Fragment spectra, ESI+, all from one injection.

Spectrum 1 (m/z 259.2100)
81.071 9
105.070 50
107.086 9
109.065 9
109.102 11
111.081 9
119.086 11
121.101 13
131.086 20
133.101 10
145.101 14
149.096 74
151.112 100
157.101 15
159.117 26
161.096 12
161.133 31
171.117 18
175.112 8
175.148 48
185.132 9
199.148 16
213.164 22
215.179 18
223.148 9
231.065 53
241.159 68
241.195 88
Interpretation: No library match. Formula: undetermined. Elutes at 2480 s.

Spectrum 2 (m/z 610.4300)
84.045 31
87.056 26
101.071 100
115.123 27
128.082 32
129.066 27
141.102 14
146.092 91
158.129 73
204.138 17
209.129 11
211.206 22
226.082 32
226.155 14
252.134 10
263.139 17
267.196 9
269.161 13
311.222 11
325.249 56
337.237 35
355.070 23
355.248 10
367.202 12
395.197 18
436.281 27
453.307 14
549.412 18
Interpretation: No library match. Formula: undetermined. Fragments with one fitting formula: 158.129 C7H16N3O+, 146.092 C5H12N3O2+, 141.102 C7H13N2O+, 129.066 C5H9N2O2+, 128.082 C5H10N3O+, 115.123 C6H15N2+, 101.071 C4H9N2O+, 87.056 C3H7N2O+, 84.045 C4H6NO+. Commonly read as 84.045 (glutamate or glutamine fragment), though other structures fit. Elutes at 2493 s.

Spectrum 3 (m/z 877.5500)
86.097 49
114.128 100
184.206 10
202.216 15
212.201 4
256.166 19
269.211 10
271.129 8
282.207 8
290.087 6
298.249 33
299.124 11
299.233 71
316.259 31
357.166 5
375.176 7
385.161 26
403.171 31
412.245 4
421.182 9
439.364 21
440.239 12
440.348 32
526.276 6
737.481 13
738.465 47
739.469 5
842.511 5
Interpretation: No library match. Formula: undetermined. Fragments with one fitting formula: 114.128 C7H16N+, 86.097 C5H12N+. Commonly read as 86.097 (leucine or isoleucine immonium), though other structures fit. Elutes at 2484 s.

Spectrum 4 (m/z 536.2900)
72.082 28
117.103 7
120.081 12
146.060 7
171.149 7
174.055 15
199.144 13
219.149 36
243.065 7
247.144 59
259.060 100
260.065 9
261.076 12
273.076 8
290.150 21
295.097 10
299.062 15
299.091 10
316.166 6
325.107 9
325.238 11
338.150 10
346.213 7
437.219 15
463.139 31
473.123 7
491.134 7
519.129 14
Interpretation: Likely formula C29H37N5O5 ([M+H]+, ion C29H38N5O5+). Elutes at 2496 s.
Structure candidates for C29H37N5O5 [M+H]+, most likely first: CC(C)C1NC(=O)C(Cc2ccccc2)NC(=O)C(CC(=O)c2ccccc2N)NC(=O)C(C(C)C)NC1=O (in silico) (0.10); other (0.90)
Fragment ions: 72.082 C4H10N+; 117.103 C5H13N2O+; 120.081 C8H10N+; 146.060 C9H8NO+; 171.149 C9H19N2O+; 174.055 C10H8NO2+; 199.144 C10H19N2O2+; 219.149 C13H19N2O+; 243.065 C14H11O4+; 247.144 C14H19N2O2+; 259.060 C14H11O5+; 261.076 C14H13O5+; 273.076 C15H13O5+; 290.150 C15H20N3O3+; 295.097 C18H15O4+; 316.166 C17H22N3O3+; 325.238 C19H33O4+; 338.150 C19H20N3O3+; 346.213 C19H28N3O3+; 437.219 C24H29N4O4+

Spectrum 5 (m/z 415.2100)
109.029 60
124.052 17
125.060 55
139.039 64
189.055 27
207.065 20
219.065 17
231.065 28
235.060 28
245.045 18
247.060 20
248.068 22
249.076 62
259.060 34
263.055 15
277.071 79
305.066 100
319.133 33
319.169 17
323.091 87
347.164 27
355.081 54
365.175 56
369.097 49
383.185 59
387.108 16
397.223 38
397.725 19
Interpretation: Reads as metal adduct ion. Elutes at 2486 s.

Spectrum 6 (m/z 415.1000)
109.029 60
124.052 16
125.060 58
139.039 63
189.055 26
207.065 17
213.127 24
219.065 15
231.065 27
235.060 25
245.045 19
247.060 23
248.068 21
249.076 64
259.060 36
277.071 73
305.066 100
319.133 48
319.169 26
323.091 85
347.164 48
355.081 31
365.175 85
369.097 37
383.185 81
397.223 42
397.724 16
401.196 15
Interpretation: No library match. Formula: undetermined. Fragments with one fitting formula: 139.039 C7H7O3+, 125.060 C7H9O2+, 109.029 C6H5O2+. Elutes at 2492 s.

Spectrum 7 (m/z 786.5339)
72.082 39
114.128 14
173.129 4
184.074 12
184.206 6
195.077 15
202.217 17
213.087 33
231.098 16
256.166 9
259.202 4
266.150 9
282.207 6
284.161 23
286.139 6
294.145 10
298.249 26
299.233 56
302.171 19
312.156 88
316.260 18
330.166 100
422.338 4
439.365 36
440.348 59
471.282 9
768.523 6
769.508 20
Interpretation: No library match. Formula: undetermined. Losses from the precursor: NH3 to 769.508. Fragments with one fitting formula: 114.128 C7H16N+, 72.082 C4H10N+. Elutes at 2482 s.

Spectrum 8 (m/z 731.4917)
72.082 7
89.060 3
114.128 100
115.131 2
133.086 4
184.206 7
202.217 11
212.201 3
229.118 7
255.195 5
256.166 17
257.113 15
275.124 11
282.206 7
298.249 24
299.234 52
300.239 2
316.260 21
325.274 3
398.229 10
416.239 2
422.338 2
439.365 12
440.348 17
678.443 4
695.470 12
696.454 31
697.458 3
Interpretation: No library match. Formula: undetermined. Fragments with one fitting formula: 114.128 C7H16N+, 72.082 C4H10N+. Elutes at 2492 s.

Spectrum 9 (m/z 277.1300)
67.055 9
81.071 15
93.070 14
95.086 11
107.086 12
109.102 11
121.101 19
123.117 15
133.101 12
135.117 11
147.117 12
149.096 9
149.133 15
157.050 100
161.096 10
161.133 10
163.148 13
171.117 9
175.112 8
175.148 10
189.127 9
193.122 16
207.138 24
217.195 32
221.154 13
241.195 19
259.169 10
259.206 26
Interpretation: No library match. Formula: undetermined. Fragments with one fitting formula: 171.117 C13H15+, 161.133 C12H17+, 149.096 C10H13O+, 147.117 C11H15+, 135.117 C10H15+, 133.101 C10H13+, 123.117 C9H15+, 121.101 C9H13+, 109.102 C8H13+, 107.086 C8H11+, 95.086 C7H11+, 93.070 C7H9+, 81.071 C6H9+, 67.055 C5H7+. Elutes at 2482 s.

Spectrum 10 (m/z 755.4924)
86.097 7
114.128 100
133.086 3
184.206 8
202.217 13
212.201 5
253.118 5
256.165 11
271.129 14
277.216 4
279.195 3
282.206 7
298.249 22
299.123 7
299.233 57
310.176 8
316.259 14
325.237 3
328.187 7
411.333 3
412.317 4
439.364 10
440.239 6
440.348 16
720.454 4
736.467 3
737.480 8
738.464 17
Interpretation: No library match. Formula: undetermined. Fragments with one fitting formula: 114.128 C7H16N+, 86.097 C5H12N+. Elutes at 2486 s.

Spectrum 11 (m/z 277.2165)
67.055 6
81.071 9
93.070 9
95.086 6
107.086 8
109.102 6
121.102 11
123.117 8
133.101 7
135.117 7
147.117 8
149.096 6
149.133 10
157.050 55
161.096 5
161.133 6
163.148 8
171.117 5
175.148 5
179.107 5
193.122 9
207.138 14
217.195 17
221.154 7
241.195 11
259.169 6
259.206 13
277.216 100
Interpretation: The ion is C18H29O2+. Elutes at 2481 s.
Fragment ions: 67.055 C5H7+; 81.071 C6H9+; 93.070 C7H9+; 95.086 C7H11+; 107.086 C8H11+; 109.102 C8H13+; 121.102 C9H13+; 123.117 C9H15+; 133.101 C10H13+; 135.117 C10H15+; 147.117 C11H15+; 149.096 C10H13O+; 149.133 C11H17+; 161.096 C11H13O+; 161.133 C12H17+; 163.148 C12H19+; 175.148 C13H19+; 179.107 C11H15O2+; 193.122 C12H17O2+; 207.138 C13H19O2+; 217.195 C16H25+; 221.154 C14H21O2+; 241.195 C18H25+; 259.206 C18H27O+; 277.216 precursor

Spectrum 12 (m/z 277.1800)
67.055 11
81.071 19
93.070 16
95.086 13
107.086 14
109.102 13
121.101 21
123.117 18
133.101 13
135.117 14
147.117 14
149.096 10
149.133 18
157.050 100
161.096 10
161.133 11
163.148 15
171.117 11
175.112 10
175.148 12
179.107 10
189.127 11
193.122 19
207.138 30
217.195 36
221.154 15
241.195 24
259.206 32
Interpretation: The ion is C17H25O3+. Elutes at 2485 s.
Fragment ions: 67.055 C5H7+; 81.071 C6H9+; 93.070 C7H9+; 95.086 C7H11+; 107.086 C8H11+; 109.102 C8H13+; 121.101 C9H13+; 123.117 C9H15+; 133.101 C10H13+; 135.117 C10H15+; 147.117 C11H15+; 149.096 C10H13O+; 149.133 C11H17+; 161.096 C11H13O+; 161.133 C12H17+; 163.148 C12H19+; 171.117 C13H15+; 175.112 C12H15O+; 175.148 C13H19+; 179.107 C11H15O2+; 189.127 C13H17O+; 193.122 C12H17O2+; 207.138 C13H19O2+; 221.154 C14H21O2+

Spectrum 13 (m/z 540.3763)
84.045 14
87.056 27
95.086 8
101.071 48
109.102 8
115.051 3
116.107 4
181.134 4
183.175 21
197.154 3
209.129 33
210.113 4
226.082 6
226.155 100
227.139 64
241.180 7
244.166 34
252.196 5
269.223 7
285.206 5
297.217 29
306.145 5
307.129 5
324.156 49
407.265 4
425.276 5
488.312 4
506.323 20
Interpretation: [M+H]+ of C27H49N5O6; a weak lead is CCCCCCCCCCCC(=O)NC(CC(N)=O)C(=O)NC(CCC(N)=O)C(=O)NC(C=O)CC(C)C or something close to it. Class: Carboxylic acids and derivatives. Elutes at 2480 s.
Structure candidates for C27H49N5O6 [M+H]+, most likely first: CCCCCCCCCCCC(=O)NC(CC(N)=O)C(=O)NC(CCC(N)=O)C(=O)NC(C=O)CC(C)C (0.57); other (0.43)
Fragment ions: 84.045 C4H6NO+; 87.056 C3H7N2O+; 95.086 C7H11+; 101.071 C4H9N2O+; 109.102 C8H13+; 116.107 C6H14NO+; 183.175 C12H23O+; 209.129 C11H17N2O2+; 210.113 C11H16NO3+; 226.082 C9H12N3O4+; 226.155 C11H20N3O2+; 227.139 C11H19N2O3+; 241.180 C14H25O3+; 244.166 C11H22N3O3+; 252.196 C15H26NO2+; 269.223 C15H29N2O2+; 297.217 C16H29N2O3+; 324.156 C15H22N3O5+; 425.276 C21H37N4O5+

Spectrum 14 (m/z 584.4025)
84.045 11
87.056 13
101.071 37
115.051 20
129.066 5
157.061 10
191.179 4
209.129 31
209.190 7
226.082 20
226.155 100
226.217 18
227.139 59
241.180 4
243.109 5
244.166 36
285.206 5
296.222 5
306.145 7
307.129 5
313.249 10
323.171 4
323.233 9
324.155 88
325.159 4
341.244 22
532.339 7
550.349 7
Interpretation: [M+H]+ of C29H53N5O7; a weak lead is CCCCCCCCCCCC(O)CC(=O)NC(CC(N)=O)C(=O)NC(CCC(N)=O)C(=O)NC(C=O)CC(C)C or something close to it. Class: Carboxylic acids and derivatives. Elutes at 2486 s.
Structure candidates for C29H53N5O7 [M+H]+, most likely first: CCCCCCCCCCCC(O)CC(=O)NC(CC(N)=O)C(=O)NC(CCC(N)=O)C(=O)NC(C=O)CC(C)C (0.32); other (0.68)
Fragment ions: 84.045 C4H6NO+; 87.056 C3H7N2O+; 101.071 C4H9N2O+; 115.051 C4H7N2O2+; 129.066 C5H9N2O2+; 157.061 C6H9N2O3+; 191.179 C14H23+; 209.129 C11H17N2O2+; 209.190 C14H25O+; 226.082 C9H12N3O4+; 226.155 C11H20N3O2+; 226.217 C14H28NO+; 227.139 C11H19N2O3+; 241.180 C14H25O3+; 243.109 C9H15N4O4+; 244.166 C11H22N3O3+; 296.222 C17H30NO3+; 306.145 C15H20N3O4+; 307.129 C15H19N2O5+; 323.171 C15H23N4O4+; 324.155 C15H22N3O5+

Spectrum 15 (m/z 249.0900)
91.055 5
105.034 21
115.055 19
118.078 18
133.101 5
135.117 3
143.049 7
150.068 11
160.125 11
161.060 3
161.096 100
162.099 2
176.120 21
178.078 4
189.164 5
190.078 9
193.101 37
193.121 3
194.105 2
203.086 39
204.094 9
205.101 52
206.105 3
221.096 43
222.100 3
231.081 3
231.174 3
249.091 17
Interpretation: The ion is C17H13O2+. Elutes at 2484 s.
Fragment ions: 91.055 C7H7+; 105.034 C7H5O+; 115.055 C9H7+; 143.049 C10H7O+; 193.101 C15H13+; 203.086 C16H11+; 205.101 C16H13+; 221.096 C16H13O+; 249.091 precursor

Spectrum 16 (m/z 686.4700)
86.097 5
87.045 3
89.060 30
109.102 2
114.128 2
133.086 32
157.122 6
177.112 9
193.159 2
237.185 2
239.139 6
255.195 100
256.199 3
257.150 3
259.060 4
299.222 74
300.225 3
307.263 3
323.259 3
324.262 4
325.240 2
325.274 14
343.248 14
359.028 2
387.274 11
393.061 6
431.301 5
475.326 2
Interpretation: Likely formula C33H64O13 ([M+NH4]+, ion C33H68NO13+). Elutes at 2490 s.
Fragment ions: 89.060 C4H9O2+; 133.086 C6H13O3+; 157.122 C9H17O2+; 177.112 C8H17O4+; 255.195 C15H27O3+; 259.060 C14H11O5+; 325.274 C20H37O3+; 343.248 C19H35O5+

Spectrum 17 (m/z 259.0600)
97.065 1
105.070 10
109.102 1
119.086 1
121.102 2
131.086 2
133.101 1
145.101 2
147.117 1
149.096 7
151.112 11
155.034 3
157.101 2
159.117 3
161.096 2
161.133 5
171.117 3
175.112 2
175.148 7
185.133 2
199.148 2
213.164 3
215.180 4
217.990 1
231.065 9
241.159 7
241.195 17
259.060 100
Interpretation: The ion is C14H11O5+. Possibly formed in the source. Elutes at 2488 s.

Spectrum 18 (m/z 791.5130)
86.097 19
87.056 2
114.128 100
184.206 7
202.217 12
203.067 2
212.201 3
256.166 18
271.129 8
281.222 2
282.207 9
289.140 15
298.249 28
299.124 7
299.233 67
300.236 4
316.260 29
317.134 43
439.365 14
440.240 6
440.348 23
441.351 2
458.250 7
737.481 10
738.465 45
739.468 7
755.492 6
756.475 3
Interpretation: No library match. Formula: undetermined. Fragments with one fitting formula: 114.128 C7H16N+, 86.097 C5H12N+. Commonly read as 86.097 (leucine or isoleucine immonium), though other structures fit. Elutes at 2488 s.

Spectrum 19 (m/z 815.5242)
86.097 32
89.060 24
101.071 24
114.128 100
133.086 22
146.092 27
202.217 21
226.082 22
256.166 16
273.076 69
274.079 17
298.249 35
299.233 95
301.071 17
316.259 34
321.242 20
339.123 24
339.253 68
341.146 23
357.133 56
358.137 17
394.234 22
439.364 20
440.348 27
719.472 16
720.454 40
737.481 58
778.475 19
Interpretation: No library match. Formula: undetermined. Losses from the precursor: C6H6 to 737.481. Fragments with one fitting formula: 146.092 C5H12N3O2+, 133.086 C6H13O3+, 114.128 C7H16N+, 101.071 C4H9N2O+, 89.060 C4H9O2+, 86.097 C5H12N+. Commonly read as 133.086 (polyethylene glycol unit), 89.060 (polyethylene glycol unit), 86.097 (leucine or isoleucine immonium), though other structures fit. Elutes at 2485 s.

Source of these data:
Species: Aspergillus nidulans
MS platform: Q Exactive
Preparation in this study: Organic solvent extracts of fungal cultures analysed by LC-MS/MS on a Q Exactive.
Sample metadata: genotype: rpdA knockdown; extract: organic solvent extract; strain: FGSC A4
Project: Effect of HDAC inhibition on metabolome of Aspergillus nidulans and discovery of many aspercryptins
